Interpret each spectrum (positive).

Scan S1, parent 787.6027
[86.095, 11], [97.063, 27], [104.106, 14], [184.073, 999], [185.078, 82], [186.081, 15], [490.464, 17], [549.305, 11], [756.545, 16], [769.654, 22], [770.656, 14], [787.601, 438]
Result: Ion formula probably C44H85NO8P+. What was isolated is the M+1 isotope of that ion. RT = 1.8 min

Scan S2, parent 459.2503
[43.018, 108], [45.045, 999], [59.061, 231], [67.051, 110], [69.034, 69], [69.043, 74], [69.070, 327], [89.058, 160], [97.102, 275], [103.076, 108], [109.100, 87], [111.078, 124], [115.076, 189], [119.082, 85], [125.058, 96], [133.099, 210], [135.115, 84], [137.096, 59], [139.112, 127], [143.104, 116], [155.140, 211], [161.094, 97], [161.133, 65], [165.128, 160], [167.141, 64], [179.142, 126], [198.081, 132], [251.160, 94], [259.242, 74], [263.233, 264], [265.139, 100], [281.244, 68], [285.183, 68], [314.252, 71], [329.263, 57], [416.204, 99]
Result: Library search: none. No formula scored well. Small ions: 165.128 C11H17O+, 161.133 C12H17+, 139.112 C9H15O+, 103.076 C5H11O2+, 97.102 C7H13+, 89.058 C4H9O2+, 69.070 C5H9+, 59.061 C2H7N2+, 43.018 C2H3O+. RT = 1.2 min

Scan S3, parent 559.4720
[43.017, 35] <C2H3O+>, [69.070, 72] <C5H9+>, [89.060, 111], [97.100, 98], [103.053, 118] <C8H7+>, [109.097, 33], [135.114, 46], [149.096, 64] <C10H13O+>, [165.090, 139] <C10H13O2+>, [169.121, 153] <C10H17O2+>, [223.170, 185] <C14H23O2+>, [225.182, 43], [233.049, 92], [235.196, 58], [254.145, 89], [261.252, 79], [277.217, 49] <C18H29O2+>, [279.269, 78] <C19H35O+>, [291.261, 36], [293.245, 31] <C19H33O2+>, [305.244, 31], [307.263, 150] <C20H35O2+>, [347.287, 52], [377.290, 58], [389.341, 34] <C26H45O2+ (loss of C10H18O2)>, [390.350, 76] <C26H46O2+•>, [398.348, 74], [417.374, 110] <C28H49O2+ (loss of C8H14O2)>, [434.343, 48], [445.397, 36], [523.361, 104], [523.415, 29], [524.457, 30] <C36H60O2+•>, [541.460, 94] <C36H61O3+ (loss of H2O)>, [542.398, 50], [559.471, 999] <C36H63O4+ (precursor)>
Result: Ion formula probably C36H63O4+. RT = 1.0 min

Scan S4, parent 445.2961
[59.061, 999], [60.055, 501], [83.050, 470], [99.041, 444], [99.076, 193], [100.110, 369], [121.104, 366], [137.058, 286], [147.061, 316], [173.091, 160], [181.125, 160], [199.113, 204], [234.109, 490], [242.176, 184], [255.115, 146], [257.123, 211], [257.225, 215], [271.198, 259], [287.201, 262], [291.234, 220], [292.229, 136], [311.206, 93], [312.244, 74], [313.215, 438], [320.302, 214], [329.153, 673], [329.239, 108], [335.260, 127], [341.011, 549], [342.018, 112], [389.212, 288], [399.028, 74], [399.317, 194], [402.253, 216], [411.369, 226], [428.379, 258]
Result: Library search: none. No formula scored well. Small ions: 83.050 C5H7O+, 59.061 C2H7N2+. RT = 1.3 min

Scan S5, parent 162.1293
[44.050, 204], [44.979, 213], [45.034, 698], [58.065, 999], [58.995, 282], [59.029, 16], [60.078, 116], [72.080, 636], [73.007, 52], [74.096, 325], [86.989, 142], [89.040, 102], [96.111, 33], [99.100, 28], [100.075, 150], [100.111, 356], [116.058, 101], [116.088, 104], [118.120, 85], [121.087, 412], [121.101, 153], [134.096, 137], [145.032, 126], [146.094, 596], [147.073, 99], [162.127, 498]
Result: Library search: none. No formula scored well. Neutral losses: C2H6O to 116.088. Small ions: 134.096 C9H12N+, 121.101 C9H13+, 100.111 C6H14N+, 89.040 C7H5+, 74.096 C4H12N+, 72.080 C4H10N+, 58.065 C3H8N+, 44.050 C2H6N+. RT = 3.0 min

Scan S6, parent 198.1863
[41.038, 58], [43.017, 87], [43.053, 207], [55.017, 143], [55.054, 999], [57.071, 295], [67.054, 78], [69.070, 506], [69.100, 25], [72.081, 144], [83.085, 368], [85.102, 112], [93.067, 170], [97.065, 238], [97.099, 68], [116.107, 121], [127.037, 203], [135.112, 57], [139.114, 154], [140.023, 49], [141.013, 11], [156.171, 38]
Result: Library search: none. Ranked ion formulas (unconfirmed): C12H24NO+ (score 0.57, explains 74%). Top candidate: [M+H]+ of C12H23NO. If C12H24NO+: main product ions: 116.107 C6H14NO+, 97.065 C6H9O+, 85.102 C6H13+, 83.085 C6H11+, 72.081 C4H10N+, 69.070 C5H9+, 67.054 C5H7+, 57.071 C4H9+, 55.054 C4H7+, 55.017 C3H3O+, 43.053 C3H7+, 43.017 C2H3O+, 41.038 C3H5+. RT = 2.6 min

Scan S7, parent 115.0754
[41.038, 42] <C3H5+ (loss of C3H6O2)>, [43.019, 999] <C2H3O+ (loss of C4H8O)>, [45.015, 34], [59.048, 328] <C3H7O+ (loss of C3H4O)>, [70.073, 116]
Result: C6H11O2+; most likely C6H10O2 as [M+H]+. No structure assigned. RT = 2.1 min

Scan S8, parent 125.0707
[41.038, 14], [42.034, 969] <C2H4N+ (loss of C4H5NO)>, [42.060, 17], [43.018, 356] <C2H3O+ (loss of C4H6N2)>, [66.034, 185] <C4H4N+ (loss of C2H5NO)>, [67.018, 32], [67.054, 53] <C5H7+ (loss of CH2N2O)>, [69.034, 101] <C4H5O+ (loss of C2H4N2)>, [69.068, 92], [79.055, 105], [80.973, 70], [82.054, 166], [83.059, 180] <C4H7N2+ (loss of C2H2O)>, [84.045, 999] <C4H6NO+ (loss of C2H3N)>, [84.065, 515], [91.053, 167], [95.058, 17], [97.048, 77], [97.075, 234] <C5H9N2+ (loss of CO)>, [97.110, 11], [98.983, 84], [107.058, 63], [109.074, 76], [110.084, 73], [125.071, 664] <C6H9N2O+ (precursor)>
Result: Ion formula probably C6H9N2O+. Another ion of the same compound would help confirm this. RT = 2.2 min

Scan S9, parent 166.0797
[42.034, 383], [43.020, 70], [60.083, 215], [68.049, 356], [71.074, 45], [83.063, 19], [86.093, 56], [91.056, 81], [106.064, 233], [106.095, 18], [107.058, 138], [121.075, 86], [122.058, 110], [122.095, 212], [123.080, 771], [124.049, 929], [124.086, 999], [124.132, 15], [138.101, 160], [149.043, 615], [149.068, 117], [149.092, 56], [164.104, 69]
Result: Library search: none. No formula scored well. RT = 5.1 min

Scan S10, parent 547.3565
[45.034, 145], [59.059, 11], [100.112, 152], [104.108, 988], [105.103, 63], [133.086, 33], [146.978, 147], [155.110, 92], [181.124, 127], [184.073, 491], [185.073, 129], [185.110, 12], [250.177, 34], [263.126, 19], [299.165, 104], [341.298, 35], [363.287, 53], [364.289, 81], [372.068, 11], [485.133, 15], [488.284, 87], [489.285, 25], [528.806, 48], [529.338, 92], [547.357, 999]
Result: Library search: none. No formula scored well. Small ions: 105.103 C4H13N2O+, 104.108 C5H14NO+, 100.112 C6H14N+, 45.034 C2H5O+. RT = 4.7 min

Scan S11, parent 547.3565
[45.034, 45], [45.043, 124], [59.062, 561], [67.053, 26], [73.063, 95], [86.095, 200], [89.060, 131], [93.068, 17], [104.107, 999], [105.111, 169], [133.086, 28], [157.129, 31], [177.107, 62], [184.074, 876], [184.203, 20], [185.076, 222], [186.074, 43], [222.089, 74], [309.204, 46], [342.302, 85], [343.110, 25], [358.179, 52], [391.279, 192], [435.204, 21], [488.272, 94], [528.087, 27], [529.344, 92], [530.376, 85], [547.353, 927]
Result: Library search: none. No formula scored well. Small ions: 104.107 C5H14NO+, 89.060 C4H9O2+, 86.095 C5H12N+. RT = 4.3 min

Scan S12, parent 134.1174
[43.054, 15], [44.049, 69] <C2H6N+ (loss of C4H10O2)>, [45.034, 249] <C2H5O+ (loss of C4H11NO)>, [64.925, 162], [74.060, 43] <C3H8NO+ (loss of C3H8O)>, [77.039, 47], [78.001, 29], [79.017, 149], [79.037, 21], [85.960, 97], [86.095, 999] <C5H12N+ (loss of CH4O2)>, [90.090, 237] <C4H12NO+ (loss of C2H4O)>, [91.053, 138], [106.063, 34], [116.102, 69]
Result: C6H16NO2+; most likely C6H15NO2 as [M+H]+. No structure assigned. RT = 1.6 min

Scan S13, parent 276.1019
[43.017, 246] <C2H3O+>, [57.071, 735], [59.049, 168], [69.068, 138], [86.059, 166], [103.055, 999] <C8H7+ (loss of C10H7NO2)>, [103.090, 34], [107.036, 398] <C6H5NO+•>, [111.044, 394] <C6H7O2+ (loss of C12H7N)>, [111.092, 14], [127.031, 147], [189.159, 58], [206.096, 723] <C15H12N+ (loss of C3H2O2)>, [206.159, 34], [218.122, 60], [228.099, 87], [231.034, 93], [234.094, 99], [236.168, 90], [237.110, 133], [244.059, 417], [248.201, 380], [256.016, 105], [258.252, 212]
Result: Ion formula probably C18H14NO2+. RT = 1.3 min.
Chance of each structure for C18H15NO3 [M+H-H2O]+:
- oxaprozin, O=C(O)CCc1nc(-c2ccccc2)c(-c2ccccc2)o1, p=30%
- other, p=70%

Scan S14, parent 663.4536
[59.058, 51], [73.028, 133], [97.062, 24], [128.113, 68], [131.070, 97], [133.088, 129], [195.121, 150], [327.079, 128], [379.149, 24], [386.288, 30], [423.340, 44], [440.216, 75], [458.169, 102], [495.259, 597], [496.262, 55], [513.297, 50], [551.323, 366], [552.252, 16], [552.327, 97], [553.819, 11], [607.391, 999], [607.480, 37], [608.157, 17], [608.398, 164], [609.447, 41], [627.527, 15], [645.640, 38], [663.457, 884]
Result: Ion formula probably C42H64O4P+. This spectrum alone may not be enough to confirm it. RT = 3.3 min

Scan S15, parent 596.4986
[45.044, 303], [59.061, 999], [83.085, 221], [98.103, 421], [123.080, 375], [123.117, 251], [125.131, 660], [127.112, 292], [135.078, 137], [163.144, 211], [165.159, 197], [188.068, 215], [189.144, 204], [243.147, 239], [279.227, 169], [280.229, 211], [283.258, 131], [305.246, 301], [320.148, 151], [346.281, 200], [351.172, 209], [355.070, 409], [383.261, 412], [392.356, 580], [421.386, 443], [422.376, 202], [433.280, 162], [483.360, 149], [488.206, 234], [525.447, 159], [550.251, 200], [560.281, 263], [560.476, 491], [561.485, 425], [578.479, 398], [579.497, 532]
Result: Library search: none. No formula scored well. Neutral losses: 2 H2O to 560.476. Small ions: 127.112 C8H15O+, 123.117 C9H15+, 83.085 C6H11+, 59.061 C2H7N2+. RT = 1.3 min

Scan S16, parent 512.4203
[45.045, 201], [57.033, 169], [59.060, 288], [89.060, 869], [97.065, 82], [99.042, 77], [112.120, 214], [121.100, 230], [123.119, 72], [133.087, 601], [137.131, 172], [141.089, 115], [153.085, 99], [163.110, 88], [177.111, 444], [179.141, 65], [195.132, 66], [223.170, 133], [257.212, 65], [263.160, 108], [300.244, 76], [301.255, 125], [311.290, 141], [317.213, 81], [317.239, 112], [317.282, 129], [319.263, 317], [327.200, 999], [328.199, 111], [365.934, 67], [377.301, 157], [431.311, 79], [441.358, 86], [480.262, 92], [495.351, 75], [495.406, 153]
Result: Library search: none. No formula scored well. Small ions: 89.060 C4H9O2+, 59.060 C2H7N2+, 57.033 C3H5O+. RT = 1.2 min

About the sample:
Source: Homo sapiens
Mass spectrometer: 6545 Q-TOF LC/MS
Study design: The study tests how chromatographic conditions affect compound identification in untargeted metabolomics of human samples. HILIC and reversed-phase LC were compared while varying injection volume, sample dilution, gradient length and iterative acquisition.
Dose: 2 uL injection
Project: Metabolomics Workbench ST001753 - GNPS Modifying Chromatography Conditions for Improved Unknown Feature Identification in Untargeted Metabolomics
